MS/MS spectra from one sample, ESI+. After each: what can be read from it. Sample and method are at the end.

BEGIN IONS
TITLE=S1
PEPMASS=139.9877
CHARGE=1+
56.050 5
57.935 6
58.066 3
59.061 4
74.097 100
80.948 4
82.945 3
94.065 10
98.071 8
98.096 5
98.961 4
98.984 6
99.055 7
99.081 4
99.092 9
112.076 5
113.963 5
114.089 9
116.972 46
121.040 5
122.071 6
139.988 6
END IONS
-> Not annotated. Observed at 337 s.

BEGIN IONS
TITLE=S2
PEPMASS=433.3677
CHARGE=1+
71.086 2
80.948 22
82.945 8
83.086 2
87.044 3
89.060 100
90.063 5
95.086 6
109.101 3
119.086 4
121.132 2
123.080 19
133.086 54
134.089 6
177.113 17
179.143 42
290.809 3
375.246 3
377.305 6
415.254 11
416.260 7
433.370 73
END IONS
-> Tentative composition C28H49O3+. Observed at 339 s.
Assigned peaks: 95.086 C7H11+; 123.080 C8H11O+; 179.143 C12H19O+; 377.305 C24H41O3+ (loss of C4H8); 433.370 C28H49O3+ precursor

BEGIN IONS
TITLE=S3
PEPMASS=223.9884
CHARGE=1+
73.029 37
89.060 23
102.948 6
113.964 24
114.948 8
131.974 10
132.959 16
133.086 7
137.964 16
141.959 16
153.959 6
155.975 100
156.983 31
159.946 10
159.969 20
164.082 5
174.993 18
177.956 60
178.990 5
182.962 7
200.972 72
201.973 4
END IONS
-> Likely inorganic or metal-containing ion. Observed at 339 s.

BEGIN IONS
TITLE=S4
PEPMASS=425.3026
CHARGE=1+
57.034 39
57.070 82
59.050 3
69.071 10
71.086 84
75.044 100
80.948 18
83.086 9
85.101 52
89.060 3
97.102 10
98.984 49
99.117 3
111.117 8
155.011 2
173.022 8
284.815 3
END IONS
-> A weak lead: LPA O-18:0, C21H45O6P, [M+H]+. Observed at 340 s.
Assigned peaks: 57.034 C3H5O+; 57.070 C4H9+; 69.071 C5H9+; 71.086 C5H11+; 75.044 C3H7O2+; 83.086 C6H11+; 85.101 C6H13+; 97.102 C7H13+; 98.984 H4O4P+; 111.117 C8H15+; 173.022 C3H10O6P+

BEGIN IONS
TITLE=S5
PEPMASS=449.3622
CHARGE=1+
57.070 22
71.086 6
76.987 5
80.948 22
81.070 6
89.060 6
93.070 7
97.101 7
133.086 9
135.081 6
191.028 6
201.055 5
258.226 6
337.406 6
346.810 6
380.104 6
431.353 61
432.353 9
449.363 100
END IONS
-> Tentative composition C28H49O4+. Observed at 341 s.
Assigned peaks: 57.070 C4H9+; 71.086 C5H11+; 76.987 CHO4+; 81.070 C6H9+; 93.070 C7H9+; 97.101 C7H13+; 135.081 C9H11O+; 431.353 C28H47O3+ (loss of H2O); 449.363 C28H49O4+ precursor
Candidates for C28H48O4 [M+H]+, with the chance of each: 1-(2,3,4-trihydroxyphenyl)docosan-1-one, CCCCCCCCCCCCCCCCCCCCCC(=O)c1ccc(O)c(O)c1O: 0.06; 2,3,4-triheptyl-5,6-dihydroxybenzoic acid, CCCCCCCc1c(O)c(O)c(C(=O)O)c(CCCCCCC)c1CCCCCCC: 0.05; something else: 0.89

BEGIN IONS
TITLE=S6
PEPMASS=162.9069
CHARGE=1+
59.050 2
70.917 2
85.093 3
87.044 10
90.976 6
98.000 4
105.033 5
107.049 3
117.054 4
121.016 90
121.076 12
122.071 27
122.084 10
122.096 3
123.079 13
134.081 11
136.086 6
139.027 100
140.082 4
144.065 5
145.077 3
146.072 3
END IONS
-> Not annotated. Observed at 343 s.

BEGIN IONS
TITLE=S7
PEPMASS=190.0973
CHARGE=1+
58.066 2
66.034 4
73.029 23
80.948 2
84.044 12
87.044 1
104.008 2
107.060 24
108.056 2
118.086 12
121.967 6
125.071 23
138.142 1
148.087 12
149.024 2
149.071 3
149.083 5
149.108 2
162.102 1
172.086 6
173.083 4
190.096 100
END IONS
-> Neutral losses: H2O to 172.086, C2H2O to 148.087. Small ions: 172.086 C10H10N3+, 148.087 C8H10N3+, 107.060 C6H7N2+, 84.044 C4H6NO+, 66.034 C4H4N+, 58.066 C3H8N+. Observed at 344 s.

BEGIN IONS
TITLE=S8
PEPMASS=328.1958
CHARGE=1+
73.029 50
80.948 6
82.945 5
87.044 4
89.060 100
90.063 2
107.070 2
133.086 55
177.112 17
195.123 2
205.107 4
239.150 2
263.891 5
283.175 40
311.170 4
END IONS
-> Likely O=COCCOCCOCCOCCOCCOCCO (C13H26O8, [M+NH4]+). Observed at 345 s.
Assigned peaks: 73.029 C3H5O2+; 87.044 C4H7O2+; 89.060 C4H9O2+ (*CCOCCO); 133.086 C6H13O3+ (*CCOCCOCCO); 177.112 C8H17O4+ (*CCOCCOCCOCCO); 283.175 C12H27O7+ (loss of CH3NO); 311.170 C13H27O8+ (loss of NH3)
Candidates for C13H26O8 [M+NH4]+, with the chance of each: O=COCCOCCOCCOCCOCCOCCO: 0.75; something else: 0.25

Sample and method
Source given for the study: environmental samples
Acquired on: Q Exactive
Preparation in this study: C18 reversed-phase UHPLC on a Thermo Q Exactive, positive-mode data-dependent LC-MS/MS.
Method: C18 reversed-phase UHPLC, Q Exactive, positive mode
Project: EMP 500 Metabolomics
MassIVE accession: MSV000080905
